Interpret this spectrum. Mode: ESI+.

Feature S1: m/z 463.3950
105.0321 11 C7H5O+
133.0850 63
134.0924 7
151.0939 11 C6H15O4+
177.0902 56
177.1104 35
178.0930 7
196.1240 6
221.1362 15
225.2563 16 C16H33+
239.1467 83 C10H23O6+
240.1484 14
251.1726 6
313.3089 17 C20H41O2+
314.3149 7
357.3378 12 C22H45O3+
419.3691 11 C24H51O5+
463.3977 100 C26H55O6+ precursor
Result: Ion formula probably C26H55O6+. A better scan would help confirm this. Estimated probability 0.68. Observed at 482 s.
Chance of each structure for C26H54O6 [M+H]+: 2-[2-[2-[2-(2-hexadecoxyethoxy)ethoxy]ethoxy]ethoxy]ethanol, CCCCCCCCCCCCCCCCOCCOCCOCCOCCOCCO: 24% | other: 76%

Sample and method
Sample origin: Homo sapiens
Acquired on: maXis
Study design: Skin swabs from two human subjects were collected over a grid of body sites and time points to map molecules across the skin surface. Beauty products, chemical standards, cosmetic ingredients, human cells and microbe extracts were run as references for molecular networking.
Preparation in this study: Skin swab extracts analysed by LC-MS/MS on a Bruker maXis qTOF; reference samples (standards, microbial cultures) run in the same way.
Material: skin swab
Title: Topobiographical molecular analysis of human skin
